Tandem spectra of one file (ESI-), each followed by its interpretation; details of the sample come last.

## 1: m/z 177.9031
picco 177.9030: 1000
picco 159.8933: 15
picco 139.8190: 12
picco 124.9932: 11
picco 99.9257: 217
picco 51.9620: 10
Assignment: Likely inorganic or metal-containing ion. It comes off at 7.2 min. CE 57.

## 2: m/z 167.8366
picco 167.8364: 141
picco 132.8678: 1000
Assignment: Likely inorganic or metal-containing ion. It comes off at 7.2 min. CE 57.

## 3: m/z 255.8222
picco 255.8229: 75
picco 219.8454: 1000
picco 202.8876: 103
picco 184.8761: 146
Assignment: Likely inorganic or metal-containing ion. It comes off at 7.2 min. CE 57.

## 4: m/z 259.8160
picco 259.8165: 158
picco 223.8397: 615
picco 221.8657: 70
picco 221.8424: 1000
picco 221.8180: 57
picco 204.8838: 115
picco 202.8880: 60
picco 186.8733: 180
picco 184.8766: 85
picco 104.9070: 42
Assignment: Likely inorganic or metal-containing ion. It comes off at 7.2 min. CE 57.

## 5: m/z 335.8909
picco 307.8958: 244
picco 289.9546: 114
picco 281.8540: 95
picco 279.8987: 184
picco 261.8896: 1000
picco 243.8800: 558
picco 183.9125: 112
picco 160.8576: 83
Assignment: Likely inorganic or metal-containing ion. It comes off at 7.2 min. CE 57.

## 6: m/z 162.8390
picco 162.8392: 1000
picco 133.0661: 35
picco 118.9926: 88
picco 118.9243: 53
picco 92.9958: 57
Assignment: Likely inorganic or metal-containing ion. A better scan would help confirm this. It comes off at 7.2 min. CE 57.

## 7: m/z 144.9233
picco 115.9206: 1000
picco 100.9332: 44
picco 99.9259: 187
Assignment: Reads as iron adduct ion (FeC2HO4-). It comes off at 7.2 min. CE 57.

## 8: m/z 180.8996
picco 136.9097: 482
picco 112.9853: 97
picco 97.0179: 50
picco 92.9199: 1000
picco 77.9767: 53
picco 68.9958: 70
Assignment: Likely inorganic or metal-containing ion. A better scan would help confirm this. It comes off at 7.2 min. CE 57.

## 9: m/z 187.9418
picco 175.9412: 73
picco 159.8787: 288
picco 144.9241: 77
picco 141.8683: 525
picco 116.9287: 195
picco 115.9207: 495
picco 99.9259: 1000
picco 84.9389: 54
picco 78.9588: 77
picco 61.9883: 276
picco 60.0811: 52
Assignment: Likely inorganic or metal-containing ion. It comes off at 7.2 min. CE 57.

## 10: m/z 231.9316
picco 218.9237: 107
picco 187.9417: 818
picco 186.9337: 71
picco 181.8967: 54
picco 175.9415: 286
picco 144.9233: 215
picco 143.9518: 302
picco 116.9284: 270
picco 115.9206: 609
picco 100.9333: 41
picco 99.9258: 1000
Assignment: Likely inorganic or metal-containing ion. It comes off at 7.2 min. CE 57.

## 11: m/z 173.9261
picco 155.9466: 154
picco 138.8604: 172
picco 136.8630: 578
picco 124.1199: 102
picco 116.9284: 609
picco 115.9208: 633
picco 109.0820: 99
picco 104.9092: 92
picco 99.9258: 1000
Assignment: Likely metal adduct ion. It comes off at 7.2 min. CE 57.

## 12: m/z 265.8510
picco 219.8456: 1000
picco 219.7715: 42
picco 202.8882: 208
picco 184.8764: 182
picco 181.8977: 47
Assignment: Likely inorganic or metal-containing ion. It comes off at 7.2 min. CE 57.

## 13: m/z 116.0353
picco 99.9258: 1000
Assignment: Tentative composition C4H6NO3-. Much of the strong signal is not assigned to this ion. The spectrum may be mixed. It comes off at 7.2 min. CE 57.

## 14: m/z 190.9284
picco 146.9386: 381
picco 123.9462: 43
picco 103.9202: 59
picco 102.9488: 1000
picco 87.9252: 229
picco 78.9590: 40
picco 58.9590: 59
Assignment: Likely inorganic or metal-containing ion. It comes off at 7.2 min. CE 57.

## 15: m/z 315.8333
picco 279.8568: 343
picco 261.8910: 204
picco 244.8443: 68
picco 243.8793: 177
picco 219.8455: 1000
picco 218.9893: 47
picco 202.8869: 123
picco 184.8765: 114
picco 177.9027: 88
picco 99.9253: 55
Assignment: Likely inorganic or metal-containing ion. It comes off at 7.2 min. CE 57.

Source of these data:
Acquired on: Thermo Q Exactive HF hybrid Orbitrap
Run type: blank
Title: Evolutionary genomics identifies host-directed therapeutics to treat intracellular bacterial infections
